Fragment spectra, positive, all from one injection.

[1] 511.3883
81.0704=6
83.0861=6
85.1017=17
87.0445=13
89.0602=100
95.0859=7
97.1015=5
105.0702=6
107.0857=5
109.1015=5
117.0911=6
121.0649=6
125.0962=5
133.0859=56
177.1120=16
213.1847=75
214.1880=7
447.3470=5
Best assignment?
Low-mass fragments fit 121.0649 C8H9O+, 117.0911 C6H13O2+, 105.0702 C8H9+, 95.0859 C7H11+, 89.0602 C4H9O2+, 87.0445 C4H7O2+, 85.1017 C6H13+, 83.0861 C6H11+. Possible markers: 89.0602 (polyethylene glycol unit). Elutes at 315 s.

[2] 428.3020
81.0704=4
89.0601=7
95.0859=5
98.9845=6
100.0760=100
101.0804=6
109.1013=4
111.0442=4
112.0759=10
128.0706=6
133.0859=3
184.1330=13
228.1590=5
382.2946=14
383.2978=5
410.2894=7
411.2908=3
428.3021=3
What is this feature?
Tentative formulas, best first: C23H42NO6+, score 0.75. If right, neutral C23H41NO6, [M+H]+. Assuming C23H42NO6+: assigned ions: 410.2894 C23H40NO5+, 382.2946 C22H40NO4+, 184.1330 C10H18NO2+, 128.0706 C6H10NO2+, 112.0759 C6H10NO+, 100.0760 C5H10NO+. Elutes at 309 s.

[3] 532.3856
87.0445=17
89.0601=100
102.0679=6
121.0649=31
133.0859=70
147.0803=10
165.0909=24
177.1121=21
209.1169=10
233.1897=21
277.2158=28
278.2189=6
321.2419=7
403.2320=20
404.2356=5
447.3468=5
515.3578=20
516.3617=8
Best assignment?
Peaks explained: 277.2158 C18H29O2+, 233.1897 C16H25O+, 165.0909 C10H13O2+, 121.0649 C8H9O+. Likely CC(C)(C)CC(C)(C)c1ccc(OCCOCCOCCOCCOCCOCCOCCO)cc1 (C28H50O8, [M+NH4]+). Class: Benzene and substituted derivatives. Confidence 0.76. Elutes at 318 s.
Candidates for C28H50O8 [M+NH4]+, with the chance of each: CC(C)(C)CC(C)(C)c1ccc(OCCOCCOCCOCCOCCOCCOCCO)cc1: 0.76; other: 0.24

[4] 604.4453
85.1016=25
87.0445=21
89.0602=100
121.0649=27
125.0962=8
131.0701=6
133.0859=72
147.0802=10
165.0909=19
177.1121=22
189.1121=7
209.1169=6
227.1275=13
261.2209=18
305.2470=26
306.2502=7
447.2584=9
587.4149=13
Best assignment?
Fragments: 305.2470 C20H33O2+, 121.0649 C8H9O+, 85.1016 C6H13+. C32H62NO9+; most likely C32H58O9 as [M+NH4]+. No structure assigned. Confidence 0.78. Elutes at 333 s.

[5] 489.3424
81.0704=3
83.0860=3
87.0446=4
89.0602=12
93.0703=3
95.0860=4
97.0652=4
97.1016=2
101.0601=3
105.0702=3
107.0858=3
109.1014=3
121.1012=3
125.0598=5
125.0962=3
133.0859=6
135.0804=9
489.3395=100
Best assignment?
Tentative formulas, best first: C26H49O8+, score 0.77. If right, neutral C26H48O8, [M+H]+. Assuming C26H49O8+: fragment formulas: 135.0804 C9H11O+, 125.0598 C7H9O2+, 95.0860 C7H11+, 89.0602 C4H9O2+. Elutes at 315 s.

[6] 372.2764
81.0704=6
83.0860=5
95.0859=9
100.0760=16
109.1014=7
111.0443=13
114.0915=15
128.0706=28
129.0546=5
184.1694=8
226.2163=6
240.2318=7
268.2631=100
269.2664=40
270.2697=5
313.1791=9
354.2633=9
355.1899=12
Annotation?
Low-mass fragments fit 128.0706 C6H10NO2+, 114.0915 C6H12NO+, 111.0443 C6H7O2+, 109.1014 C8H13+, 100.0760 C5H10NO+, 95.0859 C7H11+, 81.0704 C6H9+. Elutes at 298 s.

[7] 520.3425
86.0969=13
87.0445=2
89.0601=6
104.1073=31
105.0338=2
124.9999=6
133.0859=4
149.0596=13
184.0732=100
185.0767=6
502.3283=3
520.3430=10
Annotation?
Main product ions: 184.0732 C5H15NO4P+, 149.0596 C9H9O2+, 124.9999 C2H6O4P+, 104.1073 C5H14NO+, 86.0969 C5H12N+. C26H51NO7P+; most likely C26H50NO7P as [M+H]+. No structure assigned. Class: Glycerophospholipids. Confidence 0.92. Elutes at 305 s.

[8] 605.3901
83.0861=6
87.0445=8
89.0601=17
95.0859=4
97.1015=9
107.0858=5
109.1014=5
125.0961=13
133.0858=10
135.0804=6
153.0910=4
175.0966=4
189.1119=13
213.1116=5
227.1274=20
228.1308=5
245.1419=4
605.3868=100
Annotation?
Low-mass fragments fit 125.0961 C8H13O+, 109.1014 C8H13+, 107.0858 C8H11+, 97.1015 C7H13+, 95.0859 C7H11+, 89.0601 C4H9O2+, 87.0445 C4H7O2+, 83.0861 C6H11+. Possible markers: 89.0601 (polyethylene glycol unit). Tentative formulas, best first: C32H53N4O7+, score 0.16. Elutes at 299 s.

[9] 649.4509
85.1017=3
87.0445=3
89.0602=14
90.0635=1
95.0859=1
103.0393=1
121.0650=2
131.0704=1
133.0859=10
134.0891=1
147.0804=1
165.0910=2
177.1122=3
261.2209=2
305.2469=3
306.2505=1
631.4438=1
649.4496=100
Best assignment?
Tentatively CCCCCCCCCCCCOCCOCCOCCOCCOCCOCCOCCOCCOCCOCCO or a related isomer (C32H66O11, [M+Na]+). Class: Organooxygen compounds. This ion alone may not settle the call. Confidence 0.58. Elutes at 331 s.

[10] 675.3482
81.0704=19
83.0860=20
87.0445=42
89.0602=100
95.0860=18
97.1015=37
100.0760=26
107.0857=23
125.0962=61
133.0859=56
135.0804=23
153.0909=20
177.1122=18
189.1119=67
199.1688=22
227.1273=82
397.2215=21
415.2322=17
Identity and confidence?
Low-mass fragments fit 125.0962 C8H13O+, 107.0857 C8H11+, 100.0760 C5H10NO+, 97.1015 C7H13+, 89.0602 C4H9O2+, 87.0445 C4H7O2+, 83.0860 C6H11+, 81.0704 C6H9+. Possible markers: 89.0602 (polyethylene glycol unit). Tentative formulas, best first: C35H51N2O11+, score 0.22. Elutes at 302 s.

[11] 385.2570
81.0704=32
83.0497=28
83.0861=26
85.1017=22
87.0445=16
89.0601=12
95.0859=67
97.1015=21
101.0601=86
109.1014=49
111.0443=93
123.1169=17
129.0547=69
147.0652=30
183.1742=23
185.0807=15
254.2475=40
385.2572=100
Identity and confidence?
Fragments: 129.0547 C6H9O3+, 111.0443 C6H7O2+, 101.0601 C5H9O2+, 95.0859 C7H11+. Tentative composition C21H37O6+. Elutes at 322 s.

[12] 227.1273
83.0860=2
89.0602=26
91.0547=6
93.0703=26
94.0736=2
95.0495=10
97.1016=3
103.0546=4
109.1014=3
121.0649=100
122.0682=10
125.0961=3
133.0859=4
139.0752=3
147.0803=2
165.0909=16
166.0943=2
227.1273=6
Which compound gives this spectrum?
Peaks explained: 121.0649 C8H9O+, 93.0703 C7H9+, 89.0602 C4H9O2+. Tentative composition C12H19O4+. Possibly formed in the source. Confidence 0.82. Elutes at 330 s.

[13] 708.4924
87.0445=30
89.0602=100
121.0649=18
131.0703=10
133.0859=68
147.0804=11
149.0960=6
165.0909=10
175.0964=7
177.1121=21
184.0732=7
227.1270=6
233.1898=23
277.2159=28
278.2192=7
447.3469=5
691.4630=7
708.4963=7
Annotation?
Fragment formulas: 277.2159 C18H29O2+, 233.1898 C16H25O+, 89.0602 C4H9O2+, 87.0445 C4H7O2+. Tentatively Octoxynol-11, CC(C)(C)CC(C)(C)c1ccc(OCCOCCOCCOCCOCCOCCOCCOCCOCCOCCOCCO)cc1 (C36H66O12, [M+NH4]+). Confidence 0.57. Elutes at 316 s.
Candidates for C36H66O12 [M+NH4]+, with the chance of each: Octoxynol-11, CC(C)(C)CC(C)(C)c1ccc(OCCOCCOCCOCCOCCOCCOCCOCCOCCOCCOCCO)cc1: 0.57; CCCCCCCCc1ccc(OCCOCCOCCOCCOCCOCCOCCOCCOCCOCCOCCO)cc1: 0.08; other: 0.35

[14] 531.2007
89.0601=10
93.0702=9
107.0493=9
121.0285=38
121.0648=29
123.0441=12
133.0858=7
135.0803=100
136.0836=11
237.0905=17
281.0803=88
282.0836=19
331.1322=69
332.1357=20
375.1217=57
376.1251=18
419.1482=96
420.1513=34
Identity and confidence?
Low-mass fragments fit 123.0441 C7H7O2+, 121.0648 C8H9O+, 107.0493 C7H7O+, 93.0702 C7H9+, 89.0601 C4H9O2+. Tentative formulas, best first: C23H35N2O10S+, score 0.18. Elutes at 303 s.

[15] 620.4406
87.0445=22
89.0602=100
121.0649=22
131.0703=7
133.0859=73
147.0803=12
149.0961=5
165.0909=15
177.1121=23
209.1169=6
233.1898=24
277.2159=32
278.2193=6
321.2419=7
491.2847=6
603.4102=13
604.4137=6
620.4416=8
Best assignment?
Low-mass fragments fit 149.0961 C10H13O+, 131.0703 C6H11O3+, 121.0649 C8H9O+, 89.0602 C4H9O2+, 87.0445 C4H7O2+. Possible markers: 89.0602 (polyethylene glycol unit). Elutes at 317 s.

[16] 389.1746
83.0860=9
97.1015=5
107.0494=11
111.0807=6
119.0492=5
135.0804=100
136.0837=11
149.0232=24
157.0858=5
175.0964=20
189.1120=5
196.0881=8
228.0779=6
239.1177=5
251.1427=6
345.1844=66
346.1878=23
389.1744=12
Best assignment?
Neutral losses: CO2 to 345.1844. Tentative formulas, best first: C25H25O4+, score 0.83. Assuming C25H25O4+: peaks explained: 345.1844 C24H25O2+, 175.0964 C8H15O4+, 149.0232 C8H5O3+, 135.0804 C9H11O+. Elutes at 306 s.

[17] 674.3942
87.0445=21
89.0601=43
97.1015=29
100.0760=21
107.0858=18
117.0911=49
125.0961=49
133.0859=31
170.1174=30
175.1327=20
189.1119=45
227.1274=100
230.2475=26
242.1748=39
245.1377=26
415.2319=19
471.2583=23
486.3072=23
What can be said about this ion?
Low-mass fragments fit 125.0961 C8H13O+, 117.0911 C6H13O2+, 107.0858 C8H11+, 100.0760 C5H10NO+, 97.1015 C7H13+, 89.0601 C4H9O2+, 87.0445 C4H7O2+. Possible markers: 89.0601 (polyethylene glycol unit). Elutes at 293 s.

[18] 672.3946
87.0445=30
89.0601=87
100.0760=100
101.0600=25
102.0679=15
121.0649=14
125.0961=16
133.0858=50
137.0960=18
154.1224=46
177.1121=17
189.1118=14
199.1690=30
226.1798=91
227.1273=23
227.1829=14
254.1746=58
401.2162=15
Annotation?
Peaks explained: 254.1746 C14H24NO3+, 226.1798 C13H24NO2+, 199.1690 C12H23O2+, 154.1224 C9H16NO+, 100.0760 C5H10NO+, 89.0601 C4H9O2+. Tentative composition C34H58NO12+. Confidence 0.78. Elutes at 304 s.

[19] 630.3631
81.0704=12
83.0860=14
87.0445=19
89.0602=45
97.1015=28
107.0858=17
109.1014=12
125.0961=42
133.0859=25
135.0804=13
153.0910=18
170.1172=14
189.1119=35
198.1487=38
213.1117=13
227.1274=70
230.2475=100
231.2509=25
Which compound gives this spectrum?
Tentative formulas, best first: C35H52NO9+, score 0.60. Assuming C35H52NO9+: fragment formulas: 230.2475 C14H32NO+, 227.1274 C12H19O4+, 198.1487 C11H20NO2+, 125.0961 C8H13O+. Elutes at 293 s.

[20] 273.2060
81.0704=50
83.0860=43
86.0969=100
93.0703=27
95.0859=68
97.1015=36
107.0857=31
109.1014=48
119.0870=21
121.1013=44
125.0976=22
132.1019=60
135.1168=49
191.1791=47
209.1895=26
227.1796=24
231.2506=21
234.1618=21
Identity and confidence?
Neutral losses: CH2O2 + H2O to 209.1895. Low-mass fragments fit 109.1014 C8H13+, 97.1015 C7H13+, 95.0859 C7H11+, 86.0969 C5H12N+, 83.0860 C6H11+, 81.0704 C6H9+. Possible markers: 86.0969 (leucine or isoleucine immonium). Elutes at 297 s.

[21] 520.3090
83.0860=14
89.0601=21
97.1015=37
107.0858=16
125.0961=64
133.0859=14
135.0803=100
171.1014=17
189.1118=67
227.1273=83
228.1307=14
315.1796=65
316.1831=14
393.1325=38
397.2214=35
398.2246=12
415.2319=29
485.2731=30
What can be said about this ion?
Neutral losses: H2O + NH3 to 485.2731. Assigned ions: 227.1273 C12H19O4+, 189.1118 C9H17O4+, 135.0803 C9H11O+. Tentative composition C25H46NO10+. Elutes at 299 s.

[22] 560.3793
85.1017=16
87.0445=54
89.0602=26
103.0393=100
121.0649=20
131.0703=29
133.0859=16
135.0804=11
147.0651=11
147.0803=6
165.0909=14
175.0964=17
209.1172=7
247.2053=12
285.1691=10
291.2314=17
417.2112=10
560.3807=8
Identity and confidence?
Fragment formulas: 131.0703 C6H11O3+, 103.0393 C4H7O3+, 89.0602 C4H9O2+, 87.0445 C4H7O2+. Tentatively CCCCCCCCCc1ccc(OCCOCCOCCOCCOCCOCCOCC(=O)O)cc1 or a related isomer (C29H50O9, [M+NH4]+). Confidence 0.52. Elutes at 327 s.
Candidates for C29H50O9 [M+NH4]+, with the chance of each: CCCCCCCCCc1ccc(OCCOCCOCCOCCOCCOCCOCC(=O)O)cc1: 0.36; CCC(C)CCC(CC)c1ccc(OCCOCCOCCOCCOCCOCCOCC(=O)O)cc1: 0.08; other: 0.56

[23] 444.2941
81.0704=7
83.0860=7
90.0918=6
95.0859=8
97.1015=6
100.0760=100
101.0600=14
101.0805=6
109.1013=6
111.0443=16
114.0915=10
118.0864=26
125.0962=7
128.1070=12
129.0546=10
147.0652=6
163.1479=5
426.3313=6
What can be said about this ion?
Tentative formulas, best first: C23H42NO7+, score 0.71. If right, neutral C23H41NO7, [M+H]+. Assuming C23H42NO7+: fragment formulas: 118.0864 C5H12NO2+, 111.0443 C6H7O2+, 101.0600 C5H9O2+, 100.0760 C5H10NO+. Elutes at 301 s.

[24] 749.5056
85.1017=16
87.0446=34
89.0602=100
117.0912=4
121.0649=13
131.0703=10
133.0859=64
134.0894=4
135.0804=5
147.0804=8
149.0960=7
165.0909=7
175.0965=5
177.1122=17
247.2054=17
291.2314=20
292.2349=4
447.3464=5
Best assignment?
Tentatively CCCCCCCCCc1ccc(OCCOCCOCCOCCOCCOCCOCCOCCOCCOCCOCCOCCO)cc1 or a related isomer (C39H72O13, [M+H]+). Class: Phenol ethers. Confidence 0.52. Elutes at 325 s.
Candidates for C39H72O13 [M+H]+, with the chance of each: CCCCCCCCCc1ccc(OCCOCCOCCOCCOCCOCCOCCOCCOCCOCCOCCOCCO)cc1: 0.38; other: 0.62

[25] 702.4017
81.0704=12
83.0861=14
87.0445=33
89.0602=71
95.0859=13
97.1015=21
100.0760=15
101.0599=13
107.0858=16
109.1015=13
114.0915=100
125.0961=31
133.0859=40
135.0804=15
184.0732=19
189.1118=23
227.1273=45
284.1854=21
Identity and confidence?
Low-mass fragments fit 125.0961 C8H13O+, 114.0915 C6H12NO+, 107.0858 C8H11+, 100.0760 C5H10NO+, 97.1015 C7H13+, 89.0602 C4H9O2+, 87.0445 C4H7O2+, 83.0861 C6H11+. Possible markers: 89.0602 (polyethylene glycol unit). Elutes at 297 s.

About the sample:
Source given for the study: environmental samples
MS platform: Q Exactive
This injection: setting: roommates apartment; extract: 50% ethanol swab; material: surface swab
Dataset: MS Human Habitat Group 4
